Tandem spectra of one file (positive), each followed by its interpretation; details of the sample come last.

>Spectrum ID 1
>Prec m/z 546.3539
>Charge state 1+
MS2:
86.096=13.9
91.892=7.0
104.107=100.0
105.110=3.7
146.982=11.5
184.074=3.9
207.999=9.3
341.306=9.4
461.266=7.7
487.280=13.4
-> Ion C26H54NNaO7P+, likely [M+Na]+ of C26H54NO7P; structure open. (p = 0.95). Elutes at 5.9 min.
Peak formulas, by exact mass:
487.280 = C23H45NaO7P+ (loss of C3H9N)
461.266 = C21H43NaO7P+ (loss of C5H11N)
341.306 = C21H41O3+
207.999 = C3H8NNaO6P+
146.982 = C2H5NaO4P+
104.107 = C5H14NO+
86.096 = C5H12N+

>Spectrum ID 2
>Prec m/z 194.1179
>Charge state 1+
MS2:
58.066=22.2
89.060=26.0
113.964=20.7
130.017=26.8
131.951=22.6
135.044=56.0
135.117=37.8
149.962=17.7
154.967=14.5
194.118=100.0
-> Best ion formula, uncertain: C11H16NO2+. This scan alone may not settle the call. Elutes at 5.9 min.

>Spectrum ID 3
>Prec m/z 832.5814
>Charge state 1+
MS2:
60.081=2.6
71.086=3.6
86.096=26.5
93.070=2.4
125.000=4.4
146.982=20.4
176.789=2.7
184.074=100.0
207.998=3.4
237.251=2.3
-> Best ion formula, uncertain: C46H84NNaO8P+. (p = 0.81). Elutes at 6.2 min.
Peak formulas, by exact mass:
146.982 = C2H5NaO4P+
86.096 = C5H12N+

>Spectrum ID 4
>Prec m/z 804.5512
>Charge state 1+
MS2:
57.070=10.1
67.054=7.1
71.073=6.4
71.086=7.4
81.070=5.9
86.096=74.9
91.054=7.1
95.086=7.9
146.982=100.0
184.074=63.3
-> Ion C44H80NNaO8P+, likely [M+Na]+ of C44H80NO8P; structure open. (p = 0.76). Elutes at 6.2 min.
Peak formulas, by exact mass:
146.982 = C2H5NaO4P+
95.086 = C7H11+
91.054 = C7H7+
86.096 = C5H12N+
81.070 = C6H9+
71.086 = C5H11+
67.054 = C5H7+
57.070 = C4H9+

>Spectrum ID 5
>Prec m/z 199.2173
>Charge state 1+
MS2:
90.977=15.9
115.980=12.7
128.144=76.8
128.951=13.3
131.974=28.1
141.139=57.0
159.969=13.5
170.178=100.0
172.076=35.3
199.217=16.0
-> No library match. Ranked ion formulas (unconfirmed): C12H27N2+ (46% of fragment height). Low-mass fragments fit 141.139 C8H17N2+, 128.144 C8H18N+. Elutes at 6.2 min.

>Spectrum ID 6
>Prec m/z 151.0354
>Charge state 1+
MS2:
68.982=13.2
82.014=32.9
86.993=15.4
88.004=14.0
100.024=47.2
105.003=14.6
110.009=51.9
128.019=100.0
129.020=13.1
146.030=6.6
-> Reads as magnesium adduct ion (MgC5H7N2O2+). (p = 0.79). Elutes at 5.9 min.

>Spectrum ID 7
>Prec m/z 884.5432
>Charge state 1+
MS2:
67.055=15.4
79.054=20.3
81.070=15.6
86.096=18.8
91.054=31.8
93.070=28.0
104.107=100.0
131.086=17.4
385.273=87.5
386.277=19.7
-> Best ion formula, uncertain: C50H79NO10P+. (p = 0.62). Elutes at 5.8 min.
Peak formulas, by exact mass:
385.273 = C25H37O3+
131.086 = C10H11+
93.070 = C7H9+
91.054 = C7H7+
81.070 = C6H9+
79.054 = C6H7+
67.055 = C5H7+

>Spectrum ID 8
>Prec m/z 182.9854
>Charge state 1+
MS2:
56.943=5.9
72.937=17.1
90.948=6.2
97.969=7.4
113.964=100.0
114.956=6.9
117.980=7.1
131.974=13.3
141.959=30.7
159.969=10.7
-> Reads as inorganic or metal-containing ion. (p = 0.80). Elutes at 6.1 min.

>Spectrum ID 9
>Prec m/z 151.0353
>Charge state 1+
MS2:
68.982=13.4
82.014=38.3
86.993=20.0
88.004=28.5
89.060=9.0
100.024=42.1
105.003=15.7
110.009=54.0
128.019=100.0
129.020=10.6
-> Reads as magnesium adduct ion (MgC5H7N2O2+). (p = 0.79). Elutes at 6.1 min.

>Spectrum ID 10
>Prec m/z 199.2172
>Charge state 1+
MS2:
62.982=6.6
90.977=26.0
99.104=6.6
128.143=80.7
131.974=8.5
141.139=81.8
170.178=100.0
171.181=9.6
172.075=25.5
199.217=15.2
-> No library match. Ranked ion formulas (unconfirmed): C12H27N2+ (56% of fragment height). Low-mass fragments fit 141.139 C8H17N2+, 128.143 C8H18N+. Elutes at 6.6 min.

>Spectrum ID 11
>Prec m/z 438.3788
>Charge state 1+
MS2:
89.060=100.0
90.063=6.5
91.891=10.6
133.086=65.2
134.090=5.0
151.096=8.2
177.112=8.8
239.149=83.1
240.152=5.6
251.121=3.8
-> Ion C23H52NO6+, likely [M+NH4]+ of C23H48O6; structure open. (p = 0.89). Elutes at 6.5 min.
Peak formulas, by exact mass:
239.149 = C10H23O6+ (loss of C13H29N)
151.096 = C6H15O4+
Ranked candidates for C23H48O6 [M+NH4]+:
2-[2-[2-[2-(2-tridecoxyethoxy)ethoxy]ethoxy]ethoxy]ethanol, CCCCCCCCCCCCCOCCOCCOCCOCCOCCO 0.13
CCCCCCCCCCCC(C)OCCOCCOCCOCCOCCO (in silico) 0.08
CCCCCCCC(CCCCC)OCCOCCOCCOCCOCCO 0.03
other 0.76

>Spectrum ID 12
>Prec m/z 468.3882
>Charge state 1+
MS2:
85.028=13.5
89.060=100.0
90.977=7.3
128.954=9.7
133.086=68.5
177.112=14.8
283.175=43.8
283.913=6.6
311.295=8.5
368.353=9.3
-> Ion C24H54NO7+, likely [M+NH4]+ of C24H50O7; structure open. Class: Organooxygen compounds. (p = 0.74). Elutes at 6.1 min.
Peak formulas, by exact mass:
368.353 = C23H46NO2+ (loss of CH8O5)
283.175 = C12H27O7+ (loss of C12H27N)
85.028 = C4H5O2+
Ranked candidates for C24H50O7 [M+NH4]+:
Hexaethylene glycol monododecyl ether, CCCCCCCCCCCCOCCOCCOCCOCCOCCOCCO 0.14
CCCCCCCCCCC(C)OCCOCCOCCOCCOCCOCCO (in silico) 0.10
CC(C)CC(C)CC(CC(C)C)OCCOCCOCCOCCOCCOCCO 0.05
other 0.71

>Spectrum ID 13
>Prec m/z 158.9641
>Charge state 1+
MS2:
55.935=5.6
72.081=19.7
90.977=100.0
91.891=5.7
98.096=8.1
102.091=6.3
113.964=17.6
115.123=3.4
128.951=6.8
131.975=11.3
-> Reads as inorganic or metal-containing ion. This scan alone may not settle the call. (p = 0.78). Elutes at 6.0 min.

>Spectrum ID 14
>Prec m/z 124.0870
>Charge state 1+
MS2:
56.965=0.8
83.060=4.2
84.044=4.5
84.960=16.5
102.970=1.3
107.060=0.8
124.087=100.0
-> Ion formula C6H10N3+; adduct and structure open. This scan alone may not settle the call. Elutes at 5.8 min.

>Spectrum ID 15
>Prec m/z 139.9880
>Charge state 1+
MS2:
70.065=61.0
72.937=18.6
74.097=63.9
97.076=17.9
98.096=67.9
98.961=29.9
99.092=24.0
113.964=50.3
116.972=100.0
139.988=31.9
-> Reads as inorganic or metal-containing ion. This scan alone may not settle the call. (p = 0.78). Elutes at 6.6 min.

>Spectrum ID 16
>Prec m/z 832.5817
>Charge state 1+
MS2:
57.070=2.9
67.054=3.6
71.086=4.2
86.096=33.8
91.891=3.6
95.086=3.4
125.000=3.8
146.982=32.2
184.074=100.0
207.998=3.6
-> Best ion formula, uncertain: C46H84NNaO8P+. (p = 0.81). Elutes at 6.4 min.
Peak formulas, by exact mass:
146.982 = C2H5NaO4P+
86.096 = C5H12N+
71.086 = C5H11+

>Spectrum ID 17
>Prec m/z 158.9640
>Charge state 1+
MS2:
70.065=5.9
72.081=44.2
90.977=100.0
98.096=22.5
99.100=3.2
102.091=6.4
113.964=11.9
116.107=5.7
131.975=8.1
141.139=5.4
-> Reads as inorganic or metal-containing ion. This scan alone may not settle the call. (p = 0.78). Elutes at 6.4 min.

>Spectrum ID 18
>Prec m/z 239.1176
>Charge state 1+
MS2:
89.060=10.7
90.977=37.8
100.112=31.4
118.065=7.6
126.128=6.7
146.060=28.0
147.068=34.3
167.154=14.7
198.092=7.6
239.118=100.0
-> Ion formula C15H15N2O+; adduct and structure open. This scan alone may not settle the call. Elutes at 6.4 min.

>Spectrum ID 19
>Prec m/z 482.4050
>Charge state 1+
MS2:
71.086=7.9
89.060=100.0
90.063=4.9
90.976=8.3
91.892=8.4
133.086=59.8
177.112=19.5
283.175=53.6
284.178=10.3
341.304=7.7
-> Ion C25H56NO7+, likely [M+NH4]+ of C25H52O7; structure open. (p = 0.86). Elutes at 6.4 min.
Peak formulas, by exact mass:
283.175 = C12H27O7+ (loss of C13H29N)
71.086 = C5H11+
Ranked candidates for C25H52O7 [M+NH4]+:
CCCCCCCCCCCCCOCCOCCOCCOCCOCCOCCO 0.27
CCCCCCCCCCCC(C)OCCOCCOCCOCCOCCOCCO (in silico) 0.08
other 0.65

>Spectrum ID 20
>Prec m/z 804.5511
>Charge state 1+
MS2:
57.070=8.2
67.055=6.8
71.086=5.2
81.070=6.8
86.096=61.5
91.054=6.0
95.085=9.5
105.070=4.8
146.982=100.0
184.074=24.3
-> Ion C44H80NNaO8P+, likely [M+Na]+ of C44H80NO8P; structure open. Class: Glycerophospholipids. (p = 0.75). Elutes at 6.6 min.
Peak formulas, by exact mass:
146.982 = C2H5NaO4P+
105.070 = C8H9+
95.085 = C7H11+
91.054 = C7H7+
86.096 = C5H12N+
81.070 = C6H9+
71.086 = C5H11+
67.055 = C5H7+
57.070 = C4H9+

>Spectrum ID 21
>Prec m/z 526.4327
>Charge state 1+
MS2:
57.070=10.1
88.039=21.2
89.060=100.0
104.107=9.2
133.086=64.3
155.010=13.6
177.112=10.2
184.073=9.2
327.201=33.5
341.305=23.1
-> Best ion formula, uncertain: C27H60NO8+. (p = 0.80). Elutes at 6.4 min.
Peak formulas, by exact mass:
327.201 = C14H31O8+ (loss of C13H29N)
57.070 = C4H9+

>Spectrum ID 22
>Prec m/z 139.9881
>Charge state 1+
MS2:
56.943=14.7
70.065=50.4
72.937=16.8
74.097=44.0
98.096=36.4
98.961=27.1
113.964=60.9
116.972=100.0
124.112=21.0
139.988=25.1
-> Reads as inorganic or metal-containing ion. This scan alone may not settle the call. (p = 0.78). Elutes at 6.4 min.

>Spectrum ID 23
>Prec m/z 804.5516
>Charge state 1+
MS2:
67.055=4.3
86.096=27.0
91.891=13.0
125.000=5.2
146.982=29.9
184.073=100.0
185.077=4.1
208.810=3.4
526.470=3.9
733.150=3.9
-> Best ion formula, uncertain: C44H80NNaO8P+. Class: Glycerophospholipids. (p = 0.88). Elutes at 6.0 min.
Peak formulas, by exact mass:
146.982 = C2H5NaO4P+
86.096 = C5H12N+
67.055 = C5H7+

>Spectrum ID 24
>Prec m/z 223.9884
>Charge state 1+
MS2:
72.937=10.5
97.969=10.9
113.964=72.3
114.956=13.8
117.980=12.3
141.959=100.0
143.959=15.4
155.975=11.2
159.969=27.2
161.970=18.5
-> Reads as inorganic or metal-containing ion. (p = 0.80). Elutes at 6.1 min.

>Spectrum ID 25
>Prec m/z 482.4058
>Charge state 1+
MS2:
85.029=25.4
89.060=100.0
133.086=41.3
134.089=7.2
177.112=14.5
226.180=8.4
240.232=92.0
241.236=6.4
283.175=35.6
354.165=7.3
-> Ion formula C25H56NO7+; adduct and structure open. This scan alone may not settle the call. (p = 0.95). Elutes at 6.6 min.
Peak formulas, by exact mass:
283.175 = C12H27O7+ (loss of C13H29N)
240.232 = C15H30NO+
226.180 = C13H24NO2+
85.029 = C4H5O2+

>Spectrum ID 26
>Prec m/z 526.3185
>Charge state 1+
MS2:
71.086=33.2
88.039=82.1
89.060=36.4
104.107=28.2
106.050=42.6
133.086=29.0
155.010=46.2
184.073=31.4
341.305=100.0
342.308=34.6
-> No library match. Formula: undetermined. Low-mass fragments fit 133.086 C6H13O3+, 106.050 C3H8NO3+, 104.107 C5H14NO+, 89.060 C4H9O2+, 88.039 C3H6NO2+, 71.086 C5H11+. Elutes at 6.1 min.

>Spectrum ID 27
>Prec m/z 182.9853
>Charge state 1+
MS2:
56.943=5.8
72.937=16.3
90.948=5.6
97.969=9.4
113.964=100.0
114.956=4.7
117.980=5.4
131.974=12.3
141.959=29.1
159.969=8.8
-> Reads as inorganic or metal-containing ion. (p = 0.80). Elutes at 5.9 min.

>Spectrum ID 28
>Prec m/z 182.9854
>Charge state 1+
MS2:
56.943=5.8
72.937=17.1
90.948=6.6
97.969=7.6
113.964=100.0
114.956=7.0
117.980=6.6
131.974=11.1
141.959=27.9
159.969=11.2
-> Reads as inorganic or metal-containing ion. (p = 0.80). Elutes at 6.2 min.

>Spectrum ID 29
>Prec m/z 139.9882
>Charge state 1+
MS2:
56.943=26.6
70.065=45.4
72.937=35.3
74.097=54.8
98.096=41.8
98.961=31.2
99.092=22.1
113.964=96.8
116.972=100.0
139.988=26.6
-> Reads as inorganic or metal-containing ion. This scan alone may not settle the call. (p = 0.78). Elutes at 6.1 min.

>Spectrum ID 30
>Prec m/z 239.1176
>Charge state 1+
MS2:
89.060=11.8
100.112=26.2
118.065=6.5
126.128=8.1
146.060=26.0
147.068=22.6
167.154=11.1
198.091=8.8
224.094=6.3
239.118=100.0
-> Ion formula C15H15N2O+; adduct and structure open. This scan alone may not settle the call. (p = 0.98). Elutes at 6.6 min.
Peak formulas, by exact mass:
239.118 = precursor
224.094 = C14H12N2O+•
198.091 = C13H12NO+ (loss of C2H3N)
147.068 = C9H9NO+•
146.060 = C9H8NO+ (loss of C6H7N)
118.065 = C8H8N+ (loss of C7H7NO)

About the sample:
Organism: Mus sp.
Instrument: Q Exactive
Sample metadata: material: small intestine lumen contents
Data set: Mice GI lumen contents
Keywords: Metabolomics, Mice, Mice GI contents
Accession: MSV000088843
